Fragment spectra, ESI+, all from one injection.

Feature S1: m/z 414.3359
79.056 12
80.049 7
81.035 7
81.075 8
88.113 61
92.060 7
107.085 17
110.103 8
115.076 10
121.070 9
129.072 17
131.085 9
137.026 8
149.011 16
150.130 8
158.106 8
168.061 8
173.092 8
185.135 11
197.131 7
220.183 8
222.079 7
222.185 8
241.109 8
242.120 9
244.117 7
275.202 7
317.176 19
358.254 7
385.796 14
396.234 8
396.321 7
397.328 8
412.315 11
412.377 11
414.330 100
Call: Small ions: 115.076 C6H11O2+, 107.085 C8H11+, 88.113 C5H14N+, 80.049 C5H6N+. No confident formula. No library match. Elutes at 518 s.

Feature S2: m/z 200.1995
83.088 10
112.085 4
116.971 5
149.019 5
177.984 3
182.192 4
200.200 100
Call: Ion formula probably C12H26NO+. A better scan would help confirm this. Elutes at 517 s.

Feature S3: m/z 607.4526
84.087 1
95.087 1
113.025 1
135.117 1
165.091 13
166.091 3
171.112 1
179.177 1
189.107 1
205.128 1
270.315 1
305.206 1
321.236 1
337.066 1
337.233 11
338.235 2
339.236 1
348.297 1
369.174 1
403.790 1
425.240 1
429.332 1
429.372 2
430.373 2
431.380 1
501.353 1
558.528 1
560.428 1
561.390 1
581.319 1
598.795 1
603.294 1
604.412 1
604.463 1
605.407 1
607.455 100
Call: Ion formula probably C34H64NaO7+. Elutes at 528 s.

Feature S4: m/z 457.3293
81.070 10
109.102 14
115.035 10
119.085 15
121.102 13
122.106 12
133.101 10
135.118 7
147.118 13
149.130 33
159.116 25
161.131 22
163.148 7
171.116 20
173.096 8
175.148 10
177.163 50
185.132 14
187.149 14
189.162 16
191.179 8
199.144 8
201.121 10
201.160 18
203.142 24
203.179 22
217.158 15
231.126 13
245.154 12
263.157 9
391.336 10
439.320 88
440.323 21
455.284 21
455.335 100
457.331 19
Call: Mass differences fit H2O to 439.320. Ion formula C29H45O4+; adduct and structure open. Elutes at 512 s.
Chance of each structure for C29H44O4 [M+H]+: CC(C)=CCCC1=C2C(CC3(C)C2CC(O)C2C4(C)CCC(O)C(C)C4CCC23C)OC1=O (10%) | CC1C(O)CCC2(C)C1CCC1(C)C2C(=O)C=C2C3CC(C)(C(=O)O)CCC3(C)CCC21C (7%) | other (83%)

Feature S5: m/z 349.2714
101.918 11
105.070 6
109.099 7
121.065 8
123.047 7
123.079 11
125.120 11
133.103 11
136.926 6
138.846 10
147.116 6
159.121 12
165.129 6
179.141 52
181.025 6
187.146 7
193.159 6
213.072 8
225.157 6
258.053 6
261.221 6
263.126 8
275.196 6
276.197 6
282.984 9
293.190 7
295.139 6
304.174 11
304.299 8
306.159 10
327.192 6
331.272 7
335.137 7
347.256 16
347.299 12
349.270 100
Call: Ion formula probably C22H37O3+. Elutes at 524 s.

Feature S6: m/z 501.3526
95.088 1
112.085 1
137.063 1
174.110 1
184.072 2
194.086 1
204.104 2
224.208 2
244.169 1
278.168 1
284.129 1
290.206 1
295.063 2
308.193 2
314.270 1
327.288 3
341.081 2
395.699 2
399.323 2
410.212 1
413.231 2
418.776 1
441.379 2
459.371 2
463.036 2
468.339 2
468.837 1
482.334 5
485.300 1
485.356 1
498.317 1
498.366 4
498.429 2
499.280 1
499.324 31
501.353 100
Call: Ion formula probably C29H50NaO5+. Another ion of the same compound would help confirm this. Elutes at 523 s.

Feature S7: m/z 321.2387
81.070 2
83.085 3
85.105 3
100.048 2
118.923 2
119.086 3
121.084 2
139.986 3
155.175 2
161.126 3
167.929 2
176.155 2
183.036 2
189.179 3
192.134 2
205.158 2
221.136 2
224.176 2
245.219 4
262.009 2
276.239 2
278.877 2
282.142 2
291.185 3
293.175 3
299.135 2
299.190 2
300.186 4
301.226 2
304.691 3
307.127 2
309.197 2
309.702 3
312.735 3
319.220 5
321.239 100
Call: Ion formula probably C20H33O3+. A better scan would help confirm this. Elutes at 526 s.

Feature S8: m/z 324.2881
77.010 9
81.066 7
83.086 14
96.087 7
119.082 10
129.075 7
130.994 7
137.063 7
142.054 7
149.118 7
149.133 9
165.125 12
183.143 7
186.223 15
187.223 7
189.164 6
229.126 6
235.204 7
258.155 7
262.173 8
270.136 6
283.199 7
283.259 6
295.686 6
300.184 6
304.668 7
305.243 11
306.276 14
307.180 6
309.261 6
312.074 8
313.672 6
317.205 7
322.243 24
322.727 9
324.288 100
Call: Mass differences fit H2O to 306.276. Ion formula probably C20H38NO2+. Elutes at 525 s.

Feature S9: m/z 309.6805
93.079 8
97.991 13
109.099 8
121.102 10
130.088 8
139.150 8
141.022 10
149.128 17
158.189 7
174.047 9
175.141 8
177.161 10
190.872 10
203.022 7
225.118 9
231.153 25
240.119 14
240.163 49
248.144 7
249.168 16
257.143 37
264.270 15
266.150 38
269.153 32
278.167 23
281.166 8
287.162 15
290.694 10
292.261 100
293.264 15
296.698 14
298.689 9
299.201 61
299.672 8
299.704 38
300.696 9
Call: No confident formula. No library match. Elutes at 512 s.

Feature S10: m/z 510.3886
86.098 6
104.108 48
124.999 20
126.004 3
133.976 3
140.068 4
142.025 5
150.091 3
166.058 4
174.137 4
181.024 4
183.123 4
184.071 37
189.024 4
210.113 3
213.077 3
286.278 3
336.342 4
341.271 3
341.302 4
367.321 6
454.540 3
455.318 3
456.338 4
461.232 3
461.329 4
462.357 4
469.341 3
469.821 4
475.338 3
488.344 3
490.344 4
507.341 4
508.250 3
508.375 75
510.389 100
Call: Ion formula C26H57NO6P+; adduct and structure open. Elutes at 524 s.

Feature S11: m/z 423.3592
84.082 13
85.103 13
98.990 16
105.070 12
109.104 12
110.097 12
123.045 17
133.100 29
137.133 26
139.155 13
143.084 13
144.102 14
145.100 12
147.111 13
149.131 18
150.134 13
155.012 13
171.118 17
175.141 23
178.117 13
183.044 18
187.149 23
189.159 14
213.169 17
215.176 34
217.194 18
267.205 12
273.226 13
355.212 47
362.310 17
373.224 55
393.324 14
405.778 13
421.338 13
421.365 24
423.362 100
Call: Small ions: 147.111 C6H15N2O2+, 144.102 C7H14NO2+, 137.133 C10H17+, 123.045 C7H7O2+, 110.097 C7H12N+, 105.070 C8H9+. No confident formula. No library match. Elutes at 527 s.

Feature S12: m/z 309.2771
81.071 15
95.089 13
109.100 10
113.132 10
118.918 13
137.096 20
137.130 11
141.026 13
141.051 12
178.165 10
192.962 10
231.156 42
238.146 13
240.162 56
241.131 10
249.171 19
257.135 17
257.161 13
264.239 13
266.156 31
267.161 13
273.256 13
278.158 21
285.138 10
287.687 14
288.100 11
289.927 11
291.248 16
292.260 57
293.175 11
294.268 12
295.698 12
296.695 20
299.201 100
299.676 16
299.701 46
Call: Mass differences fit 2 H2O to 273.256. Ion formula probably C20H37O2+. A better scan would help confirm this. Some main peaks are unassigned, so the spectrum may be mixed. Elutes at 522 s.

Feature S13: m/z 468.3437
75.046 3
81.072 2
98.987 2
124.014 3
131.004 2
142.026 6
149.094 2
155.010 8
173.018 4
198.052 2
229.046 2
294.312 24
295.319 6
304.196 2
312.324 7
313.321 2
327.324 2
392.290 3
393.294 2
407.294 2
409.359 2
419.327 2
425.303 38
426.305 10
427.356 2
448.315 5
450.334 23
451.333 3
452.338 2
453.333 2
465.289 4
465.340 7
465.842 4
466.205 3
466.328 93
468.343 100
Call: Mass differences fit H2O to 450.334. Ion formula C23H51NO6P+; adduct and structure open. Elutes at 516 s.

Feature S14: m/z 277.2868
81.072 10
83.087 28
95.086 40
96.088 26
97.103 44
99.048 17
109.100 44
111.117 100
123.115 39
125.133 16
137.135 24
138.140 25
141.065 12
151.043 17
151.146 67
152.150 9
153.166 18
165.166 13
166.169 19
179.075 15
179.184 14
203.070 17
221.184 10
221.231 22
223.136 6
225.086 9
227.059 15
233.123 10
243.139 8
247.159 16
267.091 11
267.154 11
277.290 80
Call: Ion formula probably C20H37+. A better scan would help confirm this. Elutes at 519 s.

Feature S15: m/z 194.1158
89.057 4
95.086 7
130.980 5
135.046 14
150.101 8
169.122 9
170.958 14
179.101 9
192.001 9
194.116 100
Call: Ion formula probably C11H16NO2+. A better scan would help confirm this. Elutes at 524 s.

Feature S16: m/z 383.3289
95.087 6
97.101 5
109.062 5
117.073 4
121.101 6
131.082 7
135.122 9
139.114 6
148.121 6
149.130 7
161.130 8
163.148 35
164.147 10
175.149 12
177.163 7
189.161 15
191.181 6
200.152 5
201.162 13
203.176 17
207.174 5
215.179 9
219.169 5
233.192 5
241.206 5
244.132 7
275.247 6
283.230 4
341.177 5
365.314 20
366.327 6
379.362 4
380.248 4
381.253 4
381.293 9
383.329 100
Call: Ion formula probably C27H43O+. Elutes at 516 s.

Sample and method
Organism or sample type: Mus musculus
Mass spectrometer: maXis
Method: reverse phase C18, ESI positive, maXis Impact HD
Antibiotics: none
Treatment: normal chow diet
Material: feces
Time: 6 months
Strain: C57Bl/6
Extract: ethanol-water (9:1)
Project: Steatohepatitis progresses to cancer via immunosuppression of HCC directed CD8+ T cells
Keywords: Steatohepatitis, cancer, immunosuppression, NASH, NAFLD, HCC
